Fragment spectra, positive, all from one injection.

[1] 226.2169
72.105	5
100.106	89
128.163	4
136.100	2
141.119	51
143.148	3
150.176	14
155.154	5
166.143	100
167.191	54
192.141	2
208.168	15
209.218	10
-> Tentative composition C14H28NO+. This scan alone may not settle the call. RT = 1490 s

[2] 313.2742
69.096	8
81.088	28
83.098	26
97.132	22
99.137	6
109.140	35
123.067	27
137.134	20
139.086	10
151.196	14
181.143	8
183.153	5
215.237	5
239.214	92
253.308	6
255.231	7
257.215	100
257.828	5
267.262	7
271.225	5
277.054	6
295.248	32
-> Tentative composition C19H37O3+. This scan alone may not settle the call. RT = 1447 s

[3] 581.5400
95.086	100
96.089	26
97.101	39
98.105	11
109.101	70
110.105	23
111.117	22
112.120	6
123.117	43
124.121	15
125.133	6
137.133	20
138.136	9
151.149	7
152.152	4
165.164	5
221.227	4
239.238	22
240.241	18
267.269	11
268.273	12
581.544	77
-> Low-mass fragments fit 151.149 C11H19+, 137.133 C10H17+, 125.133 C9H17+, 123.117 C9H15+, 111.117 C8H15+, 109.101 C8H13+, 97.101 C7H13+, 95.086 C7H11+. No confident formula. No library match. RT = 1443 s

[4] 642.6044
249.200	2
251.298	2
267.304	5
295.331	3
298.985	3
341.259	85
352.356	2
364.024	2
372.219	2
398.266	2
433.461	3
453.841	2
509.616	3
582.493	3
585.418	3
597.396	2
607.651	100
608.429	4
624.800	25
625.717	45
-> Tentative composition C39H80NO5+. RT = 1494 s

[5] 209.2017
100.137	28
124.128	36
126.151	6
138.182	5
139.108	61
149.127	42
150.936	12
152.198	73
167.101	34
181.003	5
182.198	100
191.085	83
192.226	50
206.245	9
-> Ion formula C13H25N2+; adduct and structure open. This scan alone may not settle the call. RT = 1478 s

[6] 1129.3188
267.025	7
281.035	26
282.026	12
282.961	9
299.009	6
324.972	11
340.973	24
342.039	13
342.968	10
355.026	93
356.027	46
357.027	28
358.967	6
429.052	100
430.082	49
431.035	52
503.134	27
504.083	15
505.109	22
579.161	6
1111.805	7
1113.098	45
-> Likely siloxane background ion. This scan alone may not settle the call. Confidence 0.93. RT = 1522 s

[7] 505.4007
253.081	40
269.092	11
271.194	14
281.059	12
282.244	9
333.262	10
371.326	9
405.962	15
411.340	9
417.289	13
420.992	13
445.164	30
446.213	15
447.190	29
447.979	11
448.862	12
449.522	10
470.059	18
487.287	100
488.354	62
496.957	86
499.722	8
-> Tentative composition C30H53N2O4+. This scan alone may not settle the call. RT = 1509 s

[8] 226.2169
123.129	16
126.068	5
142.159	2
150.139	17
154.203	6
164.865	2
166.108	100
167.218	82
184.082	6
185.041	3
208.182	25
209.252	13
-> Tentative composition C14H28NO+. This scan alone may not settle the call. RT = 1512 s

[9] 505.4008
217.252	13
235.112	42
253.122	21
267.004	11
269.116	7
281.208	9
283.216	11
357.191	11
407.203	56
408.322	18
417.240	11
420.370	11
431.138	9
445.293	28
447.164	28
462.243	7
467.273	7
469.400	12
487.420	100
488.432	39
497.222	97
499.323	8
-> Tentative composition C30H53N2O4+. This scan alone may not settle the call. RT = 1450 s

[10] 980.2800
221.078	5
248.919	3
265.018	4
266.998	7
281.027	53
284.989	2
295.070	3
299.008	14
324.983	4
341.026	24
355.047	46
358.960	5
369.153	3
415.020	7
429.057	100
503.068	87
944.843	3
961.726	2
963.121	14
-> Likely siloxane background ion. This scan alone may not settle the call. Confidence 0.93. RT = 1471 s

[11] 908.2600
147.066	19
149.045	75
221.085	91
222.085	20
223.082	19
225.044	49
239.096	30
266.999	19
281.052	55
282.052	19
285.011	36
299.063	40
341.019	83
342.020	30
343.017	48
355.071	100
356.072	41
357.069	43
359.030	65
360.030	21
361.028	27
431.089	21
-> Low-mass fragments fit 149.045 C5H9O5+, 147.066 C6H11O4+. No confident formula. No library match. RT = 1443 s

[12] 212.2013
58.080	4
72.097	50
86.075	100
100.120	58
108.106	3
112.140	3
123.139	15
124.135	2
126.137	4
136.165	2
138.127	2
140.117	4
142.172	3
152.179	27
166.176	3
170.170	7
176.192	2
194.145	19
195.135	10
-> Tentative composition C13H26NO+. This scan alone may not settle the call. Some main peaks are unassigned, so the spectrum may be mixed. RT = 1513 s

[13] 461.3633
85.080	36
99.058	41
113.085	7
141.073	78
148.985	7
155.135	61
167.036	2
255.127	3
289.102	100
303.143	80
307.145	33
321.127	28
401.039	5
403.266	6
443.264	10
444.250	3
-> Ion formula C29H49O4+; adduct and structure open. This scan alone may not settle the call. Some main peaks are unassigned, so the spectrum may be mixed. RT = 1518 s

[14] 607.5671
95.086	32 <C7H11+>
96.089	2
97.101	18 <C7H13+>
98.105	1
109.102	25 <C8H13+>
110.105	1
111.117	10 <C8H15+>
123.117	16 <C9H15+>
124.121	1
125.133	2 <C9H17+>
137.133	8 <C10H17+>
138.136	1
151.149	3 <C11H19+>
165.165	2 <C12H21+>
179.180	1
193.196	1
249.259	5 <C18H33+>
250.262	1
267.269	16 <C18H35O+>
268.273	3
607.569	100 <precursor>
-> Ion formula C39H75O4+; adduct and structure open. Confidence 1.00. RT = 1491 s

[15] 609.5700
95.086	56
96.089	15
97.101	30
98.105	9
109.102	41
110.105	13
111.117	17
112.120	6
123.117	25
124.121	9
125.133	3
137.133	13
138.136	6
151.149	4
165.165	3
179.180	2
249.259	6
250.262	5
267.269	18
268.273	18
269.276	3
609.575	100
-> Low-mass fragments fit 151.149 C11H19+, 137.133 C10H17+, 125.133 C9H17+, 123.117 C9H15+, 111.117 C8H15+, 109.102 C8H13+, 97.101 C7H13+, 95.086 C7H11+. No confident formula. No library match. RT = 1492 s

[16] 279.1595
149.024	100 <C8H5O3+>
279.157	8
-> Ion C16H23O4+, likely [M+H]+ of C16H22O4; structure open. Class: Benzene and substituted derivatives. Confidence 0.86. RT = 1485 s.
Ranked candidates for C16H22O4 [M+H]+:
- Dibutyl phthalate, CCCCOC(=O)c1ccccc1C(=O)OCCCC (0.35)
- Diisobutyl phthalate, CC(C)COC(=O)c1ccccc1C(=O)OCC(C)C (0.08)
- Octyl hydrogen phthalate, CCCCCCCCOC(=O)c1ccccc1C(=O)O (0.06)
- not listed (0.51)

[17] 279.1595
149.024	100 <C8H5O3+>
279.158	6 <precursor>
-> Tentatively Dibutyl phthalate, CCCCOC(=O)c1ccccc1C(=O)OCCCC or a related isomer (C16H22O4, [M+H]+). Class: Benzene and substituted derivatives. Confidence 0.52. RT = 1515 s.
Ranked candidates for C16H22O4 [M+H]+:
- Dibutyl phthalate, CCCCOC(=O)c1ccccc1C(=O)OCCCC (0.52)
- Octyl hydrogen phthalate, CCCCCCCCOC(=O)c1ccccc1C(=O)O (0.04)
- Diisobutyl phthalate, CC(C)COC(=O)c1ccccc1C(=O)OCC(C)C (0.04)
- not listed (0.40)

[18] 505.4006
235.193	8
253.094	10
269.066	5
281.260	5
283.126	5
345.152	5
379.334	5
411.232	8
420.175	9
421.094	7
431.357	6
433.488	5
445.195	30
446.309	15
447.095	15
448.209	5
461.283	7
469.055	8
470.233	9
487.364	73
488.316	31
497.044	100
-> Tentative composition C30H53N2O4+. This scan alone may not settle the call. RT = 1487 s

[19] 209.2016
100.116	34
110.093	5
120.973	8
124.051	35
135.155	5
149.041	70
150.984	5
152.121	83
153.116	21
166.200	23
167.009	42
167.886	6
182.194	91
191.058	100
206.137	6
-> Ion formula C13H25N2+; adduct and structure open. This scan alone may not settle the call. RT = 1510 s

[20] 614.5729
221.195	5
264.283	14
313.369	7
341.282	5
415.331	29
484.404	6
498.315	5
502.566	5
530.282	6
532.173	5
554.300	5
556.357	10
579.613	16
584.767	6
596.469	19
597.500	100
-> Tentative composition C37H76NO5+. This scan alone may not settle the call. RT = 1449 s

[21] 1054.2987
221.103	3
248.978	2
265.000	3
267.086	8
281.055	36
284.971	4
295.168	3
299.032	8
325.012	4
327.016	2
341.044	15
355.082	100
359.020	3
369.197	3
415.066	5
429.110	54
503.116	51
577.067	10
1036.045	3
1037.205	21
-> Likely siloxane background ion. This scan alone may not settle the call. Confidence 0.93. RT = 1498 s

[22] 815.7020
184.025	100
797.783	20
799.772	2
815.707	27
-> Tentative composition C47H96N2O6P+. RT = 1452 s

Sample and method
Organism: Homo sapiens
Mass spectrometer: LTQ Velos ETD
Preparation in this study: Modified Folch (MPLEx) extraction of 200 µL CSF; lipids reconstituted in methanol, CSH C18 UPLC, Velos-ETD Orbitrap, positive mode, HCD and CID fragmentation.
Method: lipidomics LC-MS/MS positive mode
Material: cerebrospinal fluid
Clinical group: reference population (no known metabolic disease)
Data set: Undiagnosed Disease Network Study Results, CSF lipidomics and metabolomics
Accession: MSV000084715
